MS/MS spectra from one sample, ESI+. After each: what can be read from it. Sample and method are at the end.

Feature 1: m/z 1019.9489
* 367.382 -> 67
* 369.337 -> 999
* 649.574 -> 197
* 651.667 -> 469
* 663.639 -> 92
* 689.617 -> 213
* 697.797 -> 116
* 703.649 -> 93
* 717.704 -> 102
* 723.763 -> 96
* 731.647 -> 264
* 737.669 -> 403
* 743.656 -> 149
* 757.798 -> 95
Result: Ion formula probably C72H123O2+. A better scan would help confirm this. Some main peaks are unassigned, so the spectrum may be mixed. RT = 28.9 min

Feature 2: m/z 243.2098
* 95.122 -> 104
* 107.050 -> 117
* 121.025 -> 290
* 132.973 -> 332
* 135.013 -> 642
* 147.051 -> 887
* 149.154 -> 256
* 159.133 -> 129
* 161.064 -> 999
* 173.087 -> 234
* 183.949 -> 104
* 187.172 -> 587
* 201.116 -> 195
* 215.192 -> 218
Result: Ion formula C18H27+; adduct and structure open. A better scan would help confirm this. Some main peaks are unassigned, so the spectrum may be mixed. RT = 29.0 min

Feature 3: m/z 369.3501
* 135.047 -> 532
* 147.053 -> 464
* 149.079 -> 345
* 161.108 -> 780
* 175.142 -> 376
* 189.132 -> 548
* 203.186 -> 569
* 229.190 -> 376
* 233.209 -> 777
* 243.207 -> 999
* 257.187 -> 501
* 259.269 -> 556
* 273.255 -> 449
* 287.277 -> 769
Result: Ion formula probably C27H45+. A better scan would help confirm this. Some main peaks are unassigned, so the spectrum may be mixed. RT = 29.0 min

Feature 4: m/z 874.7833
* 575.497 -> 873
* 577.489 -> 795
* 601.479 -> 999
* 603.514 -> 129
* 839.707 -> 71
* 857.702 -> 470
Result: Ion formula probably C55H104NO6+. Some main peaks are unassigned, so the spectrum may be mixed. RT = 29.0 min

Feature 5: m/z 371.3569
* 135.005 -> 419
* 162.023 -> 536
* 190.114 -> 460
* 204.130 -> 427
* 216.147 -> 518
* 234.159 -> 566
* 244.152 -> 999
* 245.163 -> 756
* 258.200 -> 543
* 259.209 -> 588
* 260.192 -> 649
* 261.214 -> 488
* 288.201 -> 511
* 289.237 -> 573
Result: Ion formula probably C27H45+. What was isolated is the M+2 isotope of that ion. RT = 29.1 min

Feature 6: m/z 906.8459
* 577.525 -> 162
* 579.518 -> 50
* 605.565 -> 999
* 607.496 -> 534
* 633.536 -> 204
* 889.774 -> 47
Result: Ion formula probably C57H112NO6+. Some main peaks are unassigned, so the spectrum may be mixed. RT = 29.1 min

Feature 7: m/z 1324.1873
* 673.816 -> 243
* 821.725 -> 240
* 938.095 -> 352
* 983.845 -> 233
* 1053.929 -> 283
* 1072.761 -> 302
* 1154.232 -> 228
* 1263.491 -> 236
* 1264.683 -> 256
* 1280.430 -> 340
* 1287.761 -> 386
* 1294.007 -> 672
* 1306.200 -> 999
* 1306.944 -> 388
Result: Ion formula C90H156NaO4+; adduct and structure open. This ion alone may not settle the call. RT = 29.1 min

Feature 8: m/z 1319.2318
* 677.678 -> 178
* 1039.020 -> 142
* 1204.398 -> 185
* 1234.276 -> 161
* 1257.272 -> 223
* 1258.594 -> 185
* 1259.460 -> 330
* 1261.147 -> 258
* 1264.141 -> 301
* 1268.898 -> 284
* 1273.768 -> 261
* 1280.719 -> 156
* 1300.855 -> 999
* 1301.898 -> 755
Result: Ion formula probably C90H160NO4+. This ion alone may not settle the call. Some main peaks are unassigned, so the spectrum may be mixed. RT = 29.1 min

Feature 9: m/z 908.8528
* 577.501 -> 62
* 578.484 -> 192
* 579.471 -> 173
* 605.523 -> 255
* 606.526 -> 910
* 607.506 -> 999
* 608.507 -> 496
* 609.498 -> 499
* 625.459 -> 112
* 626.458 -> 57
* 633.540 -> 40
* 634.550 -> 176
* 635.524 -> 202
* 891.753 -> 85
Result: Ion formula probably C57H112NO6+. What was isolated is the M+2 isotope of that ion. RT = 29.1 min

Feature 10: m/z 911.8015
* 265.253 -> 11 "C18H33O+"
* 577.519 -> 26
* 599.501 -> 28 "C37H68NaO4+"
* 605.551 -> 143 "C39H73O4+"
* 606.554 -> 31
* 607.566 -> 81 "C39H75O4+"
* 608.568 -> 18
* 627.532 -> 153 "C39H72NaO4+"
* 628.536 -> 29
* 629.548 -> 70
* 630.551 -> 14
* 633.582 -> 26 "C41H77O4+"
* 655.564 -> 26 "C41H76NaO4+"
* 911.804 -> 999 "C57H108NaO6+ (precursor)"
Result: Likely formula C57H108O6 ([M+Na]+, ion C57H108NaO6+). Likely class: Glycerolipids. Estimated probability 0.87. RT = 29.1 min

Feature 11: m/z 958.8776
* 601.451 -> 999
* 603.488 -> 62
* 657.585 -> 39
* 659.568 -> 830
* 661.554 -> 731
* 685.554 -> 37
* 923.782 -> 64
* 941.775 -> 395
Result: Ion formula probably C61H116NO6+. Some main peaks are unassigned, so the spectrum may be mixed. RT = 29.2 min

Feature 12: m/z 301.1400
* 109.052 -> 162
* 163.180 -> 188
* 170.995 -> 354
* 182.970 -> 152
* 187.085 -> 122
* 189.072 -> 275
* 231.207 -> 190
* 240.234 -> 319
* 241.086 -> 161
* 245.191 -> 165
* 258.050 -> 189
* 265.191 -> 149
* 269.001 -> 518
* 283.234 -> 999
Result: Ion formula probably C16H22NaO4+. A better scan would help confirm this. Some main peaks are unassigned, so the spectrum may be mixed. RT = 29.2 min

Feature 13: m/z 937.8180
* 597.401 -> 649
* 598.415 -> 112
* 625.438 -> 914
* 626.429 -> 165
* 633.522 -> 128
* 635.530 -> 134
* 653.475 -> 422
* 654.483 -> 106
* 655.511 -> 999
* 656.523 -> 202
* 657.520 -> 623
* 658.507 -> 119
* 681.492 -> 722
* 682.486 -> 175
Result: Ion formula probably C59H110NaO6+. A better scan would help confirm this. Some main peaks are unassigned, so the spectrum may be mixed. RT = 29.2 min

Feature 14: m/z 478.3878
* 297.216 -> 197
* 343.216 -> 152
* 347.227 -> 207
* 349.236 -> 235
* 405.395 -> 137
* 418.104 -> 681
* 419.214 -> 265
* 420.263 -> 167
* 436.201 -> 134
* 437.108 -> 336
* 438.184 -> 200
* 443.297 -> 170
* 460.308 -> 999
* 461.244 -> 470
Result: Ion formula probably C29H52NO4+. Some main peaks are unassigned, so the spectrum may be mixed. RT = 29.4 min

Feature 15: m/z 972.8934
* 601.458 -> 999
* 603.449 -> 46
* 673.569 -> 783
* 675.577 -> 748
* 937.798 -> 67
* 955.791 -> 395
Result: Ion formula probably C62H118NO6+. RT = 29.6 min

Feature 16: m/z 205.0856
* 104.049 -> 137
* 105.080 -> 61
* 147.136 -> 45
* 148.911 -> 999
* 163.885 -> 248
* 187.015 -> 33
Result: Ion formula C12H13O3+; adduct and structure open. A better scan would help confirm this. Some main peaks are unassigned, so the spectrum may be mixed. RT = 29.8 min

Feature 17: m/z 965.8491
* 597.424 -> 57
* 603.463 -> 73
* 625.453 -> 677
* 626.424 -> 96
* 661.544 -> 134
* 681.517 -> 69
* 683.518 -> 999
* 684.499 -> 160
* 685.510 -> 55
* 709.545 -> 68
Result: Ion formula C61H114NaO6+; adduct and structure open. A better scan would help confirm this. RT = 29.8 min

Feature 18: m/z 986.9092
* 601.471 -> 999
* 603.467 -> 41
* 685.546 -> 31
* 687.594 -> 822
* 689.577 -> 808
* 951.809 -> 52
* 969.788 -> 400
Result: Ion formula probably C63H120NO6+. RT = 29.9 min

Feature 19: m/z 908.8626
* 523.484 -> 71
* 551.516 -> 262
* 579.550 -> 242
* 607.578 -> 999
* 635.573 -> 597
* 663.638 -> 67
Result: Ion formula probably C57H114NO6+. A better scan would help confirm this. RT = 29.9 min

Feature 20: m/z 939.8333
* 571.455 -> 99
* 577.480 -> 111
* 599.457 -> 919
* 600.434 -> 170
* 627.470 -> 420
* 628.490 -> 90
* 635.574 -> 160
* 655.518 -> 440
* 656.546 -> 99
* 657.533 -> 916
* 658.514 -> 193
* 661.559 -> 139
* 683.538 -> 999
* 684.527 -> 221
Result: Ion formula C59H112NaO6+; adduct and structure open. A better scan would help confirm this. Some main peaks are unassigned, so the spectrum may be mixed. RT = 29.9 min

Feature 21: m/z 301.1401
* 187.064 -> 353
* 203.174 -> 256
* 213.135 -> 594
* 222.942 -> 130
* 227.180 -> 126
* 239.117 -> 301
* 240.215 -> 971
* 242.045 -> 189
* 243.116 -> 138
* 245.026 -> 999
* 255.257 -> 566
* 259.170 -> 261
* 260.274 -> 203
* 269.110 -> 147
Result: Ion formula probably C16H22NaO4+. A better scan would help confirm this. Some main peaks are unassigned, so the spectrum may be mixed. RT = 30.0 min

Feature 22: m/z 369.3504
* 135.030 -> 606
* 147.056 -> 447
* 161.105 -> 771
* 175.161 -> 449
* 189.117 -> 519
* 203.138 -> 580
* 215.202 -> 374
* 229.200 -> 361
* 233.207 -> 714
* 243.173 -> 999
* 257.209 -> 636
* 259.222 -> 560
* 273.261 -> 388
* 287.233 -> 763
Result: Ion formula C27H45+; adduct and structure open. A better scan would help confirm this. Some main peaks are unassigned, so the spectrum may be mixed. RT = 30.0 min

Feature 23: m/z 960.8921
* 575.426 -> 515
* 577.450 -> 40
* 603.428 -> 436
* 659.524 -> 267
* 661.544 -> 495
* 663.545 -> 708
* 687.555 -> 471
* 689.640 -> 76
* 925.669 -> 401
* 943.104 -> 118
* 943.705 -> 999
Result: Ion formula probably C61H118NO6+. Some main peaks are unassigned, so the spectrum may be mixed. RT = 30.1 min

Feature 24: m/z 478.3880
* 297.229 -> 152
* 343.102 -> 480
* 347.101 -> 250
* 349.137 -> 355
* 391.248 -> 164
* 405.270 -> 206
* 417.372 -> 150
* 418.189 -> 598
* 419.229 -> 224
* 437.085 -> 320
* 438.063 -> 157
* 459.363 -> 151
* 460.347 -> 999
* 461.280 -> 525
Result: Ion formula probably C29H52NO4+. Some main peaks are unassigned, so the spectrum may be mixed. RT = 30.1 min

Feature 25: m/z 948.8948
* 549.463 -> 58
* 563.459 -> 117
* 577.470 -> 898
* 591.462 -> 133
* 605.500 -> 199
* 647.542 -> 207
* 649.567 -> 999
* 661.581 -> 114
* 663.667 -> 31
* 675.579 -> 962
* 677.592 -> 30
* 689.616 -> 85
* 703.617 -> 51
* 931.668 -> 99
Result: Ion formula probably C60H118NO6+. Some main peaks are unassigned, so the spectrum may be mixed. RT = 30.3 min

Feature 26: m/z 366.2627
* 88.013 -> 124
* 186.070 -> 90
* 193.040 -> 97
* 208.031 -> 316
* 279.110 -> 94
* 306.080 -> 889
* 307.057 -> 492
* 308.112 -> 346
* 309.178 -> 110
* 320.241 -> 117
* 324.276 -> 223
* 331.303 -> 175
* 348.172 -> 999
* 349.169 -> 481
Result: Ion formula probably C21H36NO4+. Some main peaks are unassigned, so the spectrum may be mixed. RT = 30.4 min

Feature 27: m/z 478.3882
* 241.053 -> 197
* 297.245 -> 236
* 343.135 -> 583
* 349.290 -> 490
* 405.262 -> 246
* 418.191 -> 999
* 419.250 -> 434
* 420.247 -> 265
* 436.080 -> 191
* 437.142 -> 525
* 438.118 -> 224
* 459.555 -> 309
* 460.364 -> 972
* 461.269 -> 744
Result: Ion formula probably C29H52NO4+. Some main peaks are unassigned, so the spectrum may be mixed. RT = 30.5 min

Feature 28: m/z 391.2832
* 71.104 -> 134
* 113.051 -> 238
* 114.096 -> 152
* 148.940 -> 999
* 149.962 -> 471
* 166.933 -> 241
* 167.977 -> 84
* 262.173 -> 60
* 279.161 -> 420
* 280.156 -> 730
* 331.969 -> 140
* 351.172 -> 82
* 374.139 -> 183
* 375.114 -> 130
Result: Ion formula probably C24H39O4+. A better scan would help confirm this. Some main peaks are unassigned, so the spectrum may be mixed. RT = 30.5 min

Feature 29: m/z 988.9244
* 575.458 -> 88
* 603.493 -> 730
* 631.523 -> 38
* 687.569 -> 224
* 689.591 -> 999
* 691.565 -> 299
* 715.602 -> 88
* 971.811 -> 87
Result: Ion formula probably C63H122NO6+. Some main peaks are unassigned, so the spectrum may be mixed. RT = 30.7 min

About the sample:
Source: Homo sapiens
Acquired on: LTQ Velos ETD
Sample: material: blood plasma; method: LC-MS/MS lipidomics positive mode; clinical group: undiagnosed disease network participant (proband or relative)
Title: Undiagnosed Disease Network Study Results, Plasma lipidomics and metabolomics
